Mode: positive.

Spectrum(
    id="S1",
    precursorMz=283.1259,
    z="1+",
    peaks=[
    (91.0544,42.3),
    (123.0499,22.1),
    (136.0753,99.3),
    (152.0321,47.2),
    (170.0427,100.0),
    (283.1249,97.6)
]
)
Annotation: [M+Na]+ of C11H20N2O5; a weak lead is Leu-Glu, CC(C)CC(N)C(=O)NC(CCC(=O)O)C(=O)O or something close to it. Likely class: Carboxylic acids and derivatives. Retention 8.8 min. Energy setting: 50.
Annotated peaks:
91.0544 C7H7+ loss of C4H13N2NaO5
136.0753 C8H10NO+ loss of C3H10NNaO4
152.0321 C5H7NNaO3+ loss of C6H13NO2
170.0427 C5H9NNaO4+ loss of C6H11NO
283.1249 C11H20N2NaO5+ precursor

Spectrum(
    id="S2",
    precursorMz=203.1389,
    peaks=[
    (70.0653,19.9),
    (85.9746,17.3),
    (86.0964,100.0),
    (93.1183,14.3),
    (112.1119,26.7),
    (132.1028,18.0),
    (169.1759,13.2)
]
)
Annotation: C9H19N2O3+; most likely C9H18N2O3 as [M+H]+. No structure assigned. Likely class: Carboxylic acids and derivatives. Retention 8.8 min. Energy setting: 50.
Annotated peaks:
70.0653 C4H8N+ loss of C5H11NO3
86.0964 C5H12N+ loss of C4H7NO3
112.1119 C7H14N+ loss of C2H5NO3
132.1028 C6H14NO2+ loss of C3H5NO
Chance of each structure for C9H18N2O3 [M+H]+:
Ala-Ile, CCC(C)C(NC(=O)C(C)N)C(=O)O (0.27)
Ala-Leu, CC(C)CC(NC(=O)C(C)N)C(=O)O (0.04)
H-ile-ala-oh, CCC(C)C(N)C(=O)NC(C)C(=O)O (0.04)
none of these (0.65)

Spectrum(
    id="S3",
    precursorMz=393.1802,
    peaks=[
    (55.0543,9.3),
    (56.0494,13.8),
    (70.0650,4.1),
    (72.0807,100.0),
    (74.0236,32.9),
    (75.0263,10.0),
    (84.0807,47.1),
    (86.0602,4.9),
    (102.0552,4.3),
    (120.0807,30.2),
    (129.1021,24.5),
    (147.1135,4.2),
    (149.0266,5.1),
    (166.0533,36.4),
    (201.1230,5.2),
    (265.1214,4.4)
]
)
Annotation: Tentative composition C15H29N4O6S+. Retention 8.8 min. Energy setting: 50.
Annotated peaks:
55.0543 C4H7+
56.0494 C3H6N+
70.0650 C4H8N+
72.0807 C4H10N+
74.0236 C2H4NO2+
84.0807 C5H10N+
86.0602 C4H8NO+
102.0552 C4H8NO2+
120.0807 C8H10N+
129.1021 C6H13N2O+
147.1135 C6H15N2O2+
149.0266 C5H9O3S+
166.0533 C5H12NO3S+
201.1230 C9H17N2O3+ loss of C6H12N2O3S
265.1214 C10H21N2O4S+ loss of C5H8N2O2

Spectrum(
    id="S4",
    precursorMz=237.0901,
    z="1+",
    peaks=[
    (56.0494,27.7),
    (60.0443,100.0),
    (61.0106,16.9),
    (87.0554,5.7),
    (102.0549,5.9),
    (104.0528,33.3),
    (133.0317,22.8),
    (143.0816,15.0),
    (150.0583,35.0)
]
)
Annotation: [M+H]+ of C8H16N2O4S; a weak lead is Serylmethionine, CSCCC(NC(=O)C(N)CO)C(=O)O or something close to it. Likely class: Carboxylic acids and derivatives. Retention 8.8 min. Energy setting: 50.
Annotated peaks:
56.0494 C3H6N+ loss of C5H11NO4S
60.0443 C2H6NO+ loss of C6H11NO3S
61.0106 C2H5S+ loss of C6H12N2O4
87.0554 C3H7N2O+ loss of C5H10O3S
102.0549 C4H8NO2+ loss of C4H9NO2S
104.0528 C4H10NS+ loss of C4H7NO4
133.0317 C5H9O2S+ loss of C3H8N2O2
143.0816 C6H11N2O2+ loss of C2H6O2S
150.0583 C5H12NO2S+ loss of C3H5NO2
Chance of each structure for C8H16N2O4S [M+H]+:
Serylmethionine, CSCCC(NC(=O)C(N)CO)C(=O)O (0.65)
none of these (0.35)

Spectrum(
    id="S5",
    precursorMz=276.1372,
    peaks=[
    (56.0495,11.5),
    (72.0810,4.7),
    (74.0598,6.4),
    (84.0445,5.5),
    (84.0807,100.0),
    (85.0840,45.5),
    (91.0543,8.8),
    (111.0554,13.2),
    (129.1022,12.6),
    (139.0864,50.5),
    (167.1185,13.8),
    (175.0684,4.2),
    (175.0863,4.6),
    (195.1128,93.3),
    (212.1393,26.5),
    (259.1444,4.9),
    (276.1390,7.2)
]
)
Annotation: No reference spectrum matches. Candidate ion formulas, none certain: C11H22N3O3S+ (score 0.71, explains 78%). The first would be C11H21N3O3S as [M+H]+. If C11H22N3O3S+: fragments: 212.1393 C10H18N3O2+, 195.1128 C10H15N2O2+, 175.0863 C10H11N2O+, 167.1185 C9H15N2O+, 139.0864 C7H11N2O+, 129.1022 C6H13N2O+, 111.0554 C5H7N2O+, 91.0543 C7H7+, 84.0807 C5H10N+, 84.0445 C4H6NO+, 74.0598 C3H8NO+, 72.0810 C4H10N+, 56.0495 C3H6N+. The spectrum may be mixed. Retention 8.8 min. Energy setting: 50.

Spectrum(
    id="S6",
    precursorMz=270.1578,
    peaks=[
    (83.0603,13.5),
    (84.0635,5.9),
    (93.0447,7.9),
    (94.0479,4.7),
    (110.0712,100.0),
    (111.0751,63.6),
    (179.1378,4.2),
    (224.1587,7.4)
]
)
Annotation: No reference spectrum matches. Formula: undetermined. Small ions: 110.0712 C5H8N3+, 93.0447 C5H5N2+, 83.0603 C4H7N2+. Commonly read as 110.0712 (histidine immonium), though other structures fit. The spectrum may be mixed. Retention 8.8 min. Energy setting: 50.

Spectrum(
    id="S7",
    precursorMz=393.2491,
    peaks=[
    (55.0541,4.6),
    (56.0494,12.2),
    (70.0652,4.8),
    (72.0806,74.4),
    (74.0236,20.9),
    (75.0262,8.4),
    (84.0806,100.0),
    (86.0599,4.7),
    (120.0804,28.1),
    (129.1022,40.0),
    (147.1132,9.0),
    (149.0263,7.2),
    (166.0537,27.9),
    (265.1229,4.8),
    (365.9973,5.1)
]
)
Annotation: [M+H]+ of C20H32N4O4; a weak lead is phenylalanylvalyllysine, CC(C)C(NC(=O)C(N)Cc1ccccc1)C(=O)NC(CCCCN)C(=O)O or something close to it. Likely class: Polypeptides. The spectrum may be mixed. Retention 8.8 min. Energy setting: 50.
Annotated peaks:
55.0541 C4H7+
56.0494 C3H6N+
70.0652 C4H8N+
72.0806 C4H10N+
74.0236 C2H4NO2+
84.0806 C5H10N+
86.0599 C4H8NO+
120.0804 C8H10N+
129.1022 C6H13N2O+
147.1132 C6H15N2O2+
Chance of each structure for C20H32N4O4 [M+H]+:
valylphenylalanyllysine, CC(C)C(N)C(=O)NC(Cc1ccccc1)C(=O)NC(CCCCN)C(=O)O (0.10)
phenylalanylvalyllysine, CC(C)C(NC(=O)C(N)Cc1ccccc1)C(=O)NC(CCCCN)C(=O)O (0.05)
none of these (0.85)

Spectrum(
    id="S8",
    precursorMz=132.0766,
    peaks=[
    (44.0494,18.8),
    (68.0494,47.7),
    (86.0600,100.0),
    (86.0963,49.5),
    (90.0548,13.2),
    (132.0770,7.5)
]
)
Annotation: Composition C4H10N3O2+; not identified further. The spectrum may be mixed. Retention 8.8 min. Energy setting: 50.

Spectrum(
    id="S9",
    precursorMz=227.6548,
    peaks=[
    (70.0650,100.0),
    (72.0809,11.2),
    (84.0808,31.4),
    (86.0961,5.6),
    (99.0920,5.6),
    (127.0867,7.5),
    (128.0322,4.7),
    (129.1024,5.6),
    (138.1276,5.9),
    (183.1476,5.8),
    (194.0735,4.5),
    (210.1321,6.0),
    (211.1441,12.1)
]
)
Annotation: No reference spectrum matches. Formula: undetermined. Retention 8.8 min. Energy setting: 50.

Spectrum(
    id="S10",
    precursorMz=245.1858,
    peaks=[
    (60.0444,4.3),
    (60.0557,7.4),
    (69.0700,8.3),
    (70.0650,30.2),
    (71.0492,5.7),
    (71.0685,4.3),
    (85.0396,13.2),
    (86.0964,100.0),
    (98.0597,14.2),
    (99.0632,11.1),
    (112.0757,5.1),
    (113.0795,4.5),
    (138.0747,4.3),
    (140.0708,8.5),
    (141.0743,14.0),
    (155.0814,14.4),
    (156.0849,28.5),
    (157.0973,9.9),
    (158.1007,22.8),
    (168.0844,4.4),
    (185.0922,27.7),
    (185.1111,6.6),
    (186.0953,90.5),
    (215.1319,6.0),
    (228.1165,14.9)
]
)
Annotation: C12H25N2O3+; most likely C12H24N2O3 as [M+H]+. No structure assigned. Some main peaks are unassigned, so the spectrum may be mixed. The spectrum may be mixed. Retention 8.8 min. Energy setting: 50.

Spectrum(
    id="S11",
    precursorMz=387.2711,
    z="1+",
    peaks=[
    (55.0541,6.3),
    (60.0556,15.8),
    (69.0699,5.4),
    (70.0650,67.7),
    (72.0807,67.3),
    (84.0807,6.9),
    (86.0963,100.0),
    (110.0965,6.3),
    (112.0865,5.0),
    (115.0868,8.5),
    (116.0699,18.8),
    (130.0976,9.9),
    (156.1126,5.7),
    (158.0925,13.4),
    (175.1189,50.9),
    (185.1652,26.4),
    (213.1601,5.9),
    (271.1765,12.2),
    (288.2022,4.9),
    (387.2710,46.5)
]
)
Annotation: [M+H]+ of C17H34N6O4; a weak lead is VIR, CCC(C)C(NC(=O)C(N)C(C)C)C(=O)NC(CCCN=C(N)N)C(=O)O or something close to it. Likely class: Polypeptides. Retention 8.8 min. Energy setting: 50.
Annotated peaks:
55.0541 C4H7+
69.0699 C5H9+
70.0650 C4H8N+
72.0807 C4H10N+
84.0807 C5H10N+
86.0963 C5H12N+
110.0965 C7H12N+
112.0865 C5H10N3+
115.0868 C5H11N2O+
116.0699 C5H10NO2+
130.0976 C5H12N3O+
156.1126 C7H14N3O+
158.0925 C6H12N3O2+
175.1189 C6H15N4O2+
185.1652 C10H21N2O+
213.1601 C11H21N2O2+ loss of C6H14N4O2
271.1765 C12H23N4O3+ loss of C5H12N2O
288.2022 C12H26N5O3+ loss of C5H9NO
387.2710 C17H35N6O4+ precursor
Chance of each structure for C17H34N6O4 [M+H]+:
VIR, CCC(C)C(NC(=O)C(N)C(C)C)C(=O)NC(CCCN=C(N)N)C(=O)O (0.18)
valylleucylarginine, CC(C)CC(NC(=O)C(N)C(C)C)C(=O)NC(CCCN=C(N)N)C(=O)O (0.10)
none of these (0.72)

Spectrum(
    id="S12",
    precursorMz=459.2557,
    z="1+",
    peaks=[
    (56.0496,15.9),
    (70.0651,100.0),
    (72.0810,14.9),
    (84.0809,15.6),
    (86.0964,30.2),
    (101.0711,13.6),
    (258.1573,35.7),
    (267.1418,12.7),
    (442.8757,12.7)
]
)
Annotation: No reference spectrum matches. Formula: undetermined. Small ions: 101.0711 C4H9N2O+, 86.0964 C5H12N+, 84.0809 C5H10N+, 72.0810 C4H10N+, 70.0651 C4H8N+, 56.0496 C3H6N+. Commonly read as 86.0964 (leucine or isoleucine immonium), 84.0809 (lysine or pipecolate immonium), 70.0651 (proline immonium), though other structures fit. Retention 8.8 min. Energy setting: 50.

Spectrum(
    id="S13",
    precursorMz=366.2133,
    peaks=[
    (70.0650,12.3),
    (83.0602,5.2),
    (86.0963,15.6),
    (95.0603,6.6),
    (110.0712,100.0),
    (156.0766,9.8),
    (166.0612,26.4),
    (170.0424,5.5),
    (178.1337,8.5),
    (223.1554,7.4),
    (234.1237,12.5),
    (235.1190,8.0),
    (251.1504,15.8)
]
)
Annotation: [M+H]+ of C17H27N5O4; a weak lead is CC(C)CC(N)C(=O)NC(Cc1cnc[nH]1)C(=O)N1CCCC1C(=O)O or something close to it. Retention 8.8 min. Energy setting: 50.
Annotated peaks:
70.0650 C4H8N+
83.0602 C4H7N2+
86.0963 C5H12N+
95.0603 C5H7N2+
110.0712 C5H8N3+
156.0766 C6H10N3O2+
166.0612 C7H8N3O2+
178.1337 C10H16N3+ loss of C7H12N2O4
223.1554 C11H19N4O+ loss of C6H9NO3
234.1237 C12H16N3O2+ loss of C5H12N2O2
235.1190 C11H15N4O2+ loss of C6H13NO2
251.1504 C12H19N4O2+ loss of C5H9NO2
Chance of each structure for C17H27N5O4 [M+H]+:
CC(C)CC(N)C(=O)NC(Cc1cnc[nH]1)C(=O)N1CCCC1C(=O)O (0.39)
CCC(C)C(N)C(=O)NC(Cc1cnc[nH]1)C(=O)N1CCCC1C(=O)O (0.17)
none of these (0.44)

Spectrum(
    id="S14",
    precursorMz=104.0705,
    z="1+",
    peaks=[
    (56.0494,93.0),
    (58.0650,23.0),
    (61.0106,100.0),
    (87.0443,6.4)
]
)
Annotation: C4H10NO2+; most likely C4H9NO2 as [M+H]+. No structure assigned. Retention 8.8 min. Energy setting: 50.
Annotated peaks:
56.0494 C3H6N+ loss of CH4O2
58.0650 C3H8N+ loss of CH2O2
87.0443 C4H7O2+ loss of NH3
Chance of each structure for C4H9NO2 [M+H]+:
(3-aminooxetan-3-yl)methanol, NC1(CO)COC1 (0.11)
none of these (0.89)

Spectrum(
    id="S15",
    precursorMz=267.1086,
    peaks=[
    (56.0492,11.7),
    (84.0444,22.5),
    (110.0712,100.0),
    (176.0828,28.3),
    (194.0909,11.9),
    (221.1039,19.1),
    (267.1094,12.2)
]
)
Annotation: [M+H]+ of C11H14N4O4; a weak lead is O=C1CCC(C(=O)NC(Cc2cnc[nH]2)C(=O)O)N1 or something close to it. Likely class: Carboxylic acids and derivatives. Retention 8.8 min. Energy setting: 50.
Annotated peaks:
56.0492 C3H6N+
84.0444 C4H6NO+ loss of C7H9N3O3
110.0712 C5H8N3+ loss of C6H7NO4
221.1039 C10H13N4O2+ loss of CH2O2
267.1094 C11H15N4O4+ precursor
Chance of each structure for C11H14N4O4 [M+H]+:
O=C1CCC(C(=O)NC(Cc2cnc[nH]2)C(=O)O)N1 (0.36)
none of these (0.64)

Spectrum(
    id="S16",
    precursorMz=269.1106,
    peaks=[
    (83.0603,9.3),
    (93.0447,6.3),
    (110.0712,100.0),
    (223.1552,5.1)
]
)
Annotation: Composition C10H18N2NaO5+; not identified further. Another ion of the same compound would help confirm this. The spectrum may be mixed. Retention 8.8 min. Energy setting: 50.

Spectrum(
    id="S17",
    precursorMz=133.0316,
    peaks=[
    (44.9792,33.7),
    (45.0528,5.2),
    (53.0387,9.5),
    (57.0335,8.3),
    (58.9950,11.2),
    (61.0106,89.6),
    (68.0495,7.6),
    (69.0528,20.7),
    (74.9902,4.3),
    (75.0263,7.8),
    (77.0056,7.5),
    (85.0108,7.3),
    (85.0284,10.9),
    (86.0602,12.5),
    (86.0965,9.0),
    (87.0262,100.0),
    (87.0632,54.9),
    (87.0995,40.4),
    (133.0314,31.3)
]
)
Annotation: Tentative composition C5H9O2S+. Possibly formed in the source. The spectrum may be mixed. Retention 8.8 min. Energy setting: 50.
Annotated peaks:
44.9792 CHS+ loss of C4H8O2
53.0387 C4H5+ loss of CH4O2S
57.0335 C3H5O+ loss of C2H4OS
58.9950 C2H3S+ loss of C3H6O2
61.0106 C2H5S+ loss of C3H4O2
74.9902 C2H3OS+ loss of C3H6O
75.0263 C3H7S+ loss of C2H2O2
77.0056 C2H5OS+ loss of C3H4O
85.0108 C4H5S+ loss of CH4O2
85.0284 C4H5O2+ loss of CH4S
87.0262 C4H7S+ loss of CH2O2
133.0314 C5H9O2S+ precursor

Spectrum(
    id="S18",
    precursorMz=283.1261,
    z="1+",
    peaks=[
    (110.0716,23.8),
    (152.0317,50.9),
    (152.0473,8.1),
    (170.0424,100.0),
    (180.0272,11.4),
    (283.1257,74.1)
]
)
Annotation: Tentative composition C11H20N2NaO5+. Likely class: Carboxylic acids and derivatives. Retention 8.8 min. Energy setting: 50.
Annotated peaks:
152.0317 C5H7NNaO3+ loss of C6H13NO2
170.0424 C5H9NNaO4+ loss of C6H11NO
180.0272 C6H7NNaO4+ loss of C5H13NO
283.1257 C11H20N2NaO5+ precursor

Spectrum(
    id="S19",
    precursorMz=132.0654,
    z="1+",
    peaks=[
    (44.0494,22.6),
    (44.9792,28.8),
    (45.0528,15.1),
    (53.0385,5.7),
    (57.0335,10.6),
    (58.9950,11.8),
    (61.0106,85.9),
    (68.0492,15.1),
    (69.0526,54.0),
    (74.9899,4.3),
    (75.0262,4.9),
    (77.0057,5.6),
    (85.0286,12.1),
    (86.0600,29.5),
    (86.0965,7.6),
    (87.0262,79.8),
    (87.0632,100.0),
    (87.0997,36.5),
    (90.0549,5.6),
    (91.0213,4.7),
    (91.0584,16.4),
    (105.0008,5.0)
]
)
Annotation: C5H10NO3+; most likely C5H9NO3 as [M+H]+. No structure assigned. Some main peaks are unassigned, so the spectrum may be mixed. Retention 8.8 min. Energy setting: 50.

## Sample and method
Source: Escherichia coli
Mass spectrometer: Thermo Orbitrap Exploris 240
Sample metadata: treatment: untreated growth control; time: 2 h; strain: clinical isolate; material: culture supernatant; timepoint: 2h; sample source: E coli bacteria medium supernatant
Project: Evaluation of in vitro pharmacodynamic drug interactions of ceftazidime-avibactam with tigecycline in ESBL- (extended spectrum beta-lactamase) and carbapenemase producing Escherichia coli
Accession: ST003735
